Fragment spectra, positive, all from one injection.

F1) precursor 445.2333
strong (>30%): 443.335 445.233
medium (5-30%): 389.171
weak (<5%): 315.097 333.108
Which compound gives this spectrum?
Tentative composition C20H39NaO7P+. Some main peaks are unassigned, so the spectrum may be mixed. Eluted at 5.0 min.

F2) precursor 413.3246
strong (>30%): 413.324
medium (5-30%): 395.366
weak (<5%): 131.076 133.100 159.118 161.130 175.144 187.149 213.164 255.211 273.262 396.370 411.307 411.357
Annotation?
Tentative composition C22H46NaO5+. This ion alone may not settle the call. Eluted at 5.0 min.

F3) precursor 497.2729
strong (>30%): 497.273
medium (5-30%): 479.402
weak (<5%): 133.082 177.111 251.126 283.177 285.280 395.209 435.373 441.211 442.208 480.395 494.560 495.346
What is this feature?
Ion formula C24H42NaO9+; adduct and structure open. This ion alone may not settle the call. Eluted at 5.1 min.

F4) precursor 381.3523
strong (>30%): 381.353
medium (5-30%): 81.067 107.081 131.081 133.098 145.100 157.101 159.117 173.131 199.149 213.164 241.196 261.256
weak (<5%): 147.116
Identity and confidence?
Tentative composition C28H45+. This scan alone may not settle the call. (p = 0.81). Eluted at 5.1 min.
Fragment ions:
  145.100: C11H13+
  147.116: C11H15+
  157.101: C12H13+
  159.117: C12H15+
  173.131: C13H17+
  199.149: C15H19+
  213.164: C16H21+
  241.196: C18H25+
  261.256: C19H33+
  381.353: C28H45+ precursor

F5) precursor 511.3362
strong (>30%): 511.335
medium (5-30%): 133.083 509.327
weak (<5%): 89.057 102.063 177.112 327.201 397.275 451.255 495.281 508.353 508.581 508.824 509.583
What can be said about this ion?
Tentative composition C30H48NaO5+. This ion alone may not settle the call. Eluted at 5.1 min.

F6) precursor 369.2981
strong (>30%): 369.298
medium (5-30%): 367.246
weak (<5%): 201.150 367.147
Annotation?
Tentative composition C22H41O4+. This scan alone may not settle the call. Eluted at 5.1 min.

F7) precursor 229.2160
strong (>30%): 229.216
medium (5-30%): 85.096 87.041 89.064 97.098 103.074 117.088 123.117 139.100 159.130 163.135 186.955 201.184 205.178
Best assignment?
Likely formula C14H28O2 ([M+H]+, ion C14H29O2+). Eluted at 5.1 min.

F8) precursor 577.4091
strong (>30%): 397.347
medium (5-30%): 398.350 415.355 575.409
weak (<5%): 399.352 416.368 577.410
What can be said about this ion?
Tentative composition C34H57O7+. This scan alone may not settle the call. (p = 0.78). Eluted at 5.1 min.
Ranked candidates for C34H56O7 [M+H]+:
  CC1CCC2(CC3CC4C5CCC6CC(OC7OC(CO)C(O)C(O)C7O)CCC6(C)C5CCC4(C)C3C2C)OC1, p=0.16
  CC(C)C(C)CCC(C)C1CCC2C3CC=C4CC(OC5OC(CO)C(O)C(O)C5O)CCC4(C)C3C(=O)CC12C, p=0.10
  other, p=0.74
Fragment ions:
  397.347: C28H45O+
  415.355: C28H47O2+
  577.410: C34H57O7+ precursor

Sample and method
Sample origin: Homo sapiens
Acquired on: maXis
Material: skin
Clinical group: healthy
Dataset: DrugMetabolism
